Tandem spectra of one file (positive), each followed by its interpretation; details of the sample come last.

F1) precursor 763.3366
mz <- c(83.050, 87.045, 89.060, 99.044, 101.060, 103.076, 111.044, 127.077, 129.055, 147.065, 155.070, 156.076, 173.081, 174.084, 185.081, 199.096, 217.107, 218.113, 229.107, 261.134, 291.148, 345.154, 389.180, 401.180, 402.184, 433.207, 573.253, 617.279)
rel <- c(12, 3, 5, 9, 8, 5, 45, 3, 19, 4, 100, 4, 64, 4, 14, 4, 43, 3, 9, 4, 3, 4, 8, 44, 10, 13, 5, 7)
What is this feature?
Ion formula probably C33H56NaO18+. This ion alone may not settle the call. (p = 0.68). Observed at 5.0 min.
Peak assignments: 83.050 = C5H7O+; 89.060 = C4H9O2+; 99.044 = C5H7O2+; 101.060 = C5H9O2+; 103.076 = C5H11O2+; 111.044 = C6H7O2+; 129.055 = C6H9O3+; 173.081 = C8H13O4+; 617.279 = C27H46NaO14+

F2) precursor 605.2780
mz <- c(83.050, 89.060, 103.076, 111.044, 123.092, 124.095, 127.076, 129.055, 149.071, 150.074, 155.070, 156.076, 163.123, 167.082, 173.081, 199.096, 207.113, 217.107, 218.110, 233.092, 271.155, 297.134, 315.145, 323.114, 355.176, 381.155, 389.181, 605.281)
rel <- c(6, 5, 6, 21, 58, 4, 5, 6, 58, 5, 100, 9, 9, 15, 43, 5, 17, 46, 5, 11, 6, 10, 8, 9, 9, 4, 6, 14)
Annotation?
Ion formula probably C28H45O14+. A better scan would help confirm this. (p = 0.73). Observed at 5.0 min.
Peak assignments: 83.050 = C5H7O+; 89.060 = C4H9O2+; 103.076 = C5H11O2+; 111.044 = C6H7O2+; 127.076 = C7H11O2+; 129.055 = C6H9O3+; 173.081 = C8H13O4+; 199.096 = C10H15O4+; 217.107 = C10H17O5+; 271.155 = C14H23O5+; 297.134 = C15H21O6+; 315.145 = C15H23O7+; 323.114 = C16H19O7+; 355.176 = C18H27O7+; 381.155 = C19H25O8+; 389.181 = C18H29O9+; 605.281 = C28H45O14+ (precursor)

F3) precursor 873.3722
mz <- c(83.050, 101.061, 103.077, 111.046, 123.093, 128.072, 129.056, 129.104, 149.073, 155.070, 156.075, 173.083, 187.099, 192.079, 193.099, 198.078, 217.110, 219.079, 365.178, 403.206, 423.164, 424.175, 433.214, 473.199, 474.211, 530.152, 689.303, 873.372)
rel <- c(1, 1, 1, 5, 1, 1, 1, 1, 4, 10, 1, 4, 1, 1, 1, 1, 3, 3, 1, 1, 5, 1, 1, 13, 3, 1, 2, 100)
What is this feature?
Ion formula probably C39H62NaO20+. This ion alone may not settle the call. (p = 0.81). Observed at 5.1 min.
Peak assignments: 83.050 = C5H7O+; 101.061 = C5H9O2+; 103.077 = C5H11O2+; 111.046 = C6H7O2+; 129.056 = C6H9O3+; 217.110 = C10H17O5+; 873.372 = C39H62NaO20+ (precursor)

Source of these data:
Species: Homo sapiens
Acquired on: Q Exactive
Preparation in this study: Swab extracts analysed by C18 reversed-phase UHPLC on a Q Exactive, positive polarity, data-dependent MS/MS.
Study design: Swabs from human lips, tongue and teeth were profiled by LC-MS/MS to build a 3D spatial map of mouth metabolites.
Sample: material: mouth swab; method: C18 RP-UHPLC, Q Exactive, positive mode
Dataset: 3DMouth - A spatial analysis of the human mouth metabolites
Tags: Human, Swab, Mouth, Teeth
